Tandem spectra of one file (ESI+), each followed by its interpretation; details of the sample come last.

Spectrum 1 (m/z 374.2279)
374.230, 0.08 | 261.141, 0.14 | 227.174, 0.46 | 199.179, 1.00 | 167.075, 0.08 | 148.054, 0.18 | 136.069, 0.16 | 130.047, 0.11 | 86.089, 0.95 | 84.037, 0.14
Ion C17H32N3O6+, likely [M+H]+ of C17H31N3O6; structure open. Much of the strong signal is not assigned to this ion. RT = 1.4 min

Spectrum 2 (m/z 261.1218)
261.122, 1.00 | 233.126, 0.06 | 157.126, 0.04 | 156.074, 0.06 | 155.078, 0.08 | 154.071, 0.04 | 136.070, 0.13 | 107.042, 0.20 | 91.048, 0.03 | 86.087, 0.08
Best ion formula, uncertain: C14H17N2O3+. This scan alone may not settle the call. RT = 1.4 min

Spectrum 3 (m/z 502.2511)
431.202, 0.07 [C19H31N2O9+ (C2H5N3 lost)] | 345.181, 0.08 [C19H25N2O4+ (C2H11N3O5 lost)] | 344.182, 1.00 | 227.101, 0.26 [C10H15N2O4+] | 199.104, 0.11 [C4H15N4O5+] | 159.074, 0.08 | 133.053, 0.08 | 129.096, 0.09 | 102.051, 0.07 | 86.087, 0.09
Best ion formula, uncertain: C21H36N5O9+. The call may need more than this one scan. RT = 1.1 min

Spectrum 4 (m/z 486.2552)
258.108, 0.11 [C10H16N3O5+] | 240.097, 0.10 [C10H14N3O4+] | 230.155, 0.11 | 229.153, 1.00 | 147.071, 0.10 | 130.044, 0.06 | 129.061, 0.11 | 102.049, 0.08 | 86.089, 0.07 | 84.037, 0.13
Best ion formula, uncertain: C21H36N5O8+. RT = 1.3 min

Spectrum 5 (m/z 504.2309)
504.227, 0.22 [C20H34N5O10+ precursor] | 373.135, 0.46 [C14H21N4O8+ (C6H13NO2 lost)] | 356.108, 0.26 [C14H18N3O8+ (C6H16N2O2 lost)] | 261.143, 0.35 [C11H21N2O5+] | 244.093, 1.00 [C9H14N3O5+] | 243.134, 0.70 [C11H19N2O4+] | 133.057, 0.61 | 129.060, 0.23 | 86.089, 0.26 | 84.036, 0.38
Best ion formula, uncertain: C20H34N5O10+. RT = 1.2 min

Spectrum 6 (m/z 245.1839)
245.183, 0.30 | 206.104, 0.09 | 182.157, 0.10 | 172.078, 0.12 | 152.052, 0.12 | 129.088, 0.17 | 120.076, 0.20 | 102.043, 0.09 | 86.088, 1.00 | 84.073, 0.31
Best ion formula, uncertain: C12H25N2O3+. This scan alone may not settle the call. Much of the strong signal is not assigned to this ion. RT = 1.5 min

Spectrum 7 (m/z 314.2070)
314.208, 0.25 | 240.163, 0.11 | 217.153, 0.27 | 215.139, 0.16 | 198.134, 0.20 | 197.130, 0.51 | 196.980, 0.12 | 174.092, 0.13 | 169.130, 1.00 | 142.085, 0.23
Ion formula C15H28N3O4+; adduct and structure open. This scan alone may not settle the call. Much of the strong signal is not assigned to this ion. RT = 1.2 min

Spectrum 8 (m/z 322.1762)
303.088, 0.03 | 248.146, 0.08 | 247.139, 0.12 | 223.106, 0.50 [C11H15N2O3+ (C5H9NO lost)] | 220.155, 0.04 | 219.147, 0.51 [C13H19N2O+ (C3H5NO3 lost)] | 188.024, 0.04 | 122.085, 0.04 | 121.080, 0.06 | 120.076, 1.00 [C3H10N3O2+]
Likely Val-Phe-Gly, CC(C)C(N)C(=O)NC(Cc1ccccc1)C(=O)NCC(=O)O or a close isomer (C16H23N3O4, [M+H]+). RT = 1.2 min.
Structure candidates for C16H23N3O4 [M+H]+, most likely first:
- Val-Phe-Gly, CC(C)C(N)C(=O)NC(Cc1ccccc1)C(=O)NCC(=O)O 0.77
- not listed 0.23

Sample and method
Study organism: Homo sapiens
Mass spectrometer: maXis
Strain: Eubacterium infirmum F0142
Setting: aerobic
Medium: tryptic soy broth
Extract: SPE, 100% methanol elution
Method: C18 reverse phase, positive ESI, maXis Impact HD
Material: culture supernatant
Data set: HMP cultures full set
Tags: bacteria, cultures, gut
